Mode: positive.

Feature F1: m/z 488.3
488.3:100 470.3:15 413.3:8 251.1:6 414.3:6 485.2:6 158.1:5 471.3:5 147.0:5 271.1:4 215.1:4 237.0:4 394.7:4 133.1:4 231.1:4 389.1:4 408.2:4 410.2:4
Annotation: Best ion formula, uncertain: C26H43NNaO6+. This scan alone may not settle the call. RT = 3.0 min

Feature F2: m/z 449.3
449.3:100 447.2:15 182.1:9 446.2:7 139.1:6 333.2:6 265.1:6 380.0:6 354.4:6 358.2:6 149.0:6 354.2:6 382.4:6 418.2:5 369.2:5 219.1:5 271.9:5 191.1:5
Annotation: Ion formula C24H42NaO6+; adduct and structure open. This ion alone may not settle the call. RT = 5.5 min

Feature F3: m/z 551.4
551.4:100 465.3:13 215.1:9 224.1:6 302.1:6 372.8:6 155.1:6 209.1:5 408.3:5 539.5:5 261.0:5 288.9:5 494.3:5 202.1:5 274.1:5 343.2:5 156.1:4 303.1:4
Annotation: Best ion formula, uncertain: C29H52NaO8+. This ion alone may not settle the call. RT = 6.3 min

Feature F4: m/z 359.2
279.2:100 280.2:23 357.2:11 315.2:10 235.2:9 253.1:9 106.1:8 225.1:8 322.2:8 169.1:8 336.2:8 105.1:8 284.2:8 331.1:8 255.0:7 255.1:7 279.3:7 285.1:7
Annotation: Best ion formula, uncertain: C20H32NaO4+. This scan alone may not settle the call. RT = 6.5 min

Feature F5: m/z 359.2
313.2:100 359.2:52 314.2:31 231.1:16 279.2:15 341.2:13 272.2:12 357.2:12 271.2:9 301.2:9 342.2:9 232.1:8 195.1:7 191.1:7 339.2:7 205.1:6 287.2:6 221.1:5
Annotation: Best ion formula, uncertain: C20H32NaO4+. This scan alone may not settle the call. RT = 6.8 min

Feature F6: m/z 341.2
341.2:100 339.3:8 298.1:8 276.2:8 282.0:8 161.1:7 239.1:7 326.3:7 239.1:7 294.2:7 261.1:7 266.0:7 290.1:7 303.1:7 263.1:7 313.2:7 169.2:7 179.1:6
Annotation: Best ion formula, uncertain: C20H30NaO3+. This ion alone may not settle the call. RT = 7.2 min

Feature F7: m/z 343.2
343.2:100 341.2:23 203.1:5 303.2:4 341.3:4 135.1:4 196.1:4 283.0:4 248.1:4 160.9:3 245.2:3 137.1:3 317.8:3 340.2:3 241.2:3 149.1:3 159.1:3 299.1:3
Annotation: Best ion formula, uncertain: C22H31O3+. This scan alone may not settle the call. RT = 7.4 min

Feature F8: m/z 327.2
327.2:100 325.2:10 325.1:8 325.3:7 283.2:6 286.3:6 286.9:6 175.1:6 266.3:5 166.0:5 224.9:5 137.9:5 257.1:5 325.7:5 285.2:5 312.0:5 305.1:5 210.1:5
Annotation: Ion formula C20H32NaO2+; adduct and structure open. This ion alone may not settle the call. RT = 8.1 min

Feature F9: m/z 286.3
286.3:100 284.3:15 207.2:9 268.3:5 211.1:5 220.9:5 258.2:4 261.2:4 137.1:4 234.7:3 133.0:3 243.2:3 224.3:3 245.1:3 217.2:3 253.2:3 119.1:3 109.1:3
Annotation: Ion formula C18H40NO+; adduct and structure open. This scan alone may not settle the call. RT = 9.1 min

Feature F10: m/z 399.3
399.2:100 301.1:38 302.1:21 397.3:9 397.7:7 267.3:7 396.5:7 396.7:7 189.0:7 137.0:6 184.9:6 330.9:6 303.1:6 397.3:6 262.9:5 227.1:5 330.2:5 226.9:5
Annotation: Best ion formula, uncertain: C23H36NaO4+. RT = 9.7 min

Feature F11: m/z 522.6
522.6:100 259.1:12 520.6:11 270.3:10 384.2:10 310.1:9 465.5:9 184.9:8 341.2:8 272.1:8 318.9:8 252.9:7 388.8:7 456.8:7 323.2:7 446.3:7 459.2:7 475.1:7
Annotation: Best ion formula, uncertain: C36H76N+. This scan alone may not settle the call. RT = 9.8 min

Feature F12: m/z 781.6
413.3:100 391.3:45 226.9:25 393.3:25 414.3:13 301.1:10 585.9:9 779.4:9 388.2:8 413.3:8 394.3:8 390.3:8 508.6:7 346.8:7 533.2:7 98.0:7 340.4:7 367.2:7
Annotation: Best ion formula, uncertain: C48H77O8+. This ion alone may not settle the call. RT = 10.2 min

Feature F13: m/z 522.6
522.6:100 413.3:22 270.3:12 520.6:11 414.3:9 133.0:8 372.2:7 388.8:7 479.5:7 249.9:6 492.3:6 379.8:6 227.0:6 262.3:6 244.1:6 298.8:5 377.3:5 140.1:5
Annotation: Best ion formula, uncertain: C36H76N+. RT = 10.3 min

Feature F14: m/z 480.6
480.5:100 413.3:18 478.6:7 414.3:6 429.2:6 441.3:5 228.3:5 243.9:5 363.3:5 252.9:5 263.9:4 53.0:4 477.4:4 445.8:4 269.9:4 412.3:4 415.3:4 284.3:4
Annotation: Best ion formula, uncertain: C33H70N+. This scan alone may not settle the call. RT = 10.5 min

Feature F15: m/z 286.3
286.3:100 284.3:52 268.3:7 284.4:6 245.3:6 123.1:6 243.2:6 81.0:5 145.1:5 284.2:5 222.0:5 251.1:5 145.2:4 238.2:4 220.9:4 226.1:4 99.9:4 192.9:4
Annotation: Ion formula C18H40NO+; adduct and structure open. This scan alone may not settle the call. RT = 10.6 min

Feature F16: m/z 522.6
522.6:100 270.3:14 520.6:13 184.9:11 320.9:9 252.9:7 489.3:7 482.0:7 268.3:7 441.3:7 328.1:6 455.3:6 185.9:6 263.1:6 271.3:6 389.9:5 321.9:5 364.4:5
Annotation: Best ion formula, uncertain: C36H76N+. RT = 10.8 min

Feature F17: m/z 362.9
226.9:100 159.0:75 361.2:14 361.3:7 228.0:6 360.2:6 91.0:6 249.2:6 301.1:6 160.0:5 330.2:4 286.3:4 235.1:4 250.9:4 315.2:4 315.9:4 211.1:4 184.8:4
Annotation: Reads as inorganic or metal-containing ion. RT = 11.0 min

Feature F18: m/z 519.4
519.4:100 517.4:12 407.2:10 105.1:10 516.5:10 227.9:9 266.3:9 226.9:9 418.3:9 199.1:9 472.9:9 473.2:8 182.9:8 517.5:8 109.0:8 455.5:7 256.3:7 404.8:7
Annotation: Best ion formula, uncertain: C29H52NaO6+. This scan alone may not settle the call. RT = 11.0 min

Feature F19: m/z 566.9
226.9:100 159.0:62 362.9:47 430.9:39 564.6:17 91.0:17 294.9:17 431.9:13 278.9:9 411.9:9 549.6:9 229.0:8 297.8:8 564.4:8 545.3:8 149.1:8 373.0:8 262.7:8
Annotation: Reads as inorganic or metal-containing ion. RT = 11.1 min

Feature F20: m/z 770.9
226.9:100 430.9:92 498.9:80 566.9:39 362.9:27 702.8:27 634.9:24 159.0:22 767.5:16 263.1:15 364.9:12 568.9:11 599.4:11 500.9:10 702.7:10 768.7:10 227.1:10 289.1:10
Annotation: Reads as salt cluster ion (C11H7O18F6Na10+). This scan alone may not settle the call. RT = 11.4 min

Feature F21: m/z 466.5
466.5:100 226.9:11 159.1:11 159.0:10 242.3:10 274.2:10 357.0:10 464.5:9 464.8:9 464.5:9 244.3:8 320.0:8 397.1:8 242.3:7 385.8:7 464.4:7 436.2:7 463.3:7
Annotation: Best ion formula, uncertain: C32H68N+. This scan alone may not settle the call. RT = 11.5 min

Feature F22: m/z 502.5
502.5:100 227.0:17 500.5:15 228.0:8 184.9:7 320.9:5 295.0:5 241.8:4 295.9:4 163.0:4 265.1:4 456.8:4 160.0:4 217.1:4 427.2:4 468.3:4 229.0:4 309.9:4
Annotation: Best ion formula, uncertain: C32H65NNaO+. This ion alone may not settle the call. RT = 12.0 min

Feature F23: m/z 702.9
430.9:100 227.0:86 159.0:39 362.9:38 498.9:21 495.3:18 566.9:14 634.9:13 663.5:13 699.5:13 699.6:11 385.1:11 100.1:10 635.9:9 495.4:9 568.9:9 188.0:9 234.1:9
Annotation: Reads as salt cluster ion (C10H6O16F6Na9+). This scan alone may not settle the call. RT = 12.0 min

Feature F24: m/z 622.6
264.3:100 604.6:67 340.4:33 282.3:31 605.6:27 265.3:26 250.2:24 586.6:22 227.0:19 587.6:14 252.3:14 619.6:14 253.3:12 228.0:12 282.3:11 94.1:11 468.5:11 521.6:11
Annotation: Likely formula C40H79NO3 ([M+H]+, ion C40H80NO3+). RT = 12.3 min

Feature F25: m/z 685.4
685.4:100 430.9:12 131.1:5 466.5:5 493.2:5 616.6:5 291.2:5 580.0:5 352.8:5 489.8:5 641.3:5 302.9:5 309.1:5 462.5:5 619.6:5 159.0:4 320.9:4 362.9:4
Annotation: Ion formula C42H63NaO4P+; adduct and structure open. This ion alone may not settle the call. RT = 12.5 min

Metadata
Sample origin: Cyanobacteria
Acquired on: maXis
Preparation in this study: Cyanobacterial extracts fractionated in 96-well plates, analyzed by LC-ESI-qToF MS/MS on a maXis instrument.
Sample metadata: method: LC-ESI-qToF MS/MS, maXis
Title: Cyanobacteria
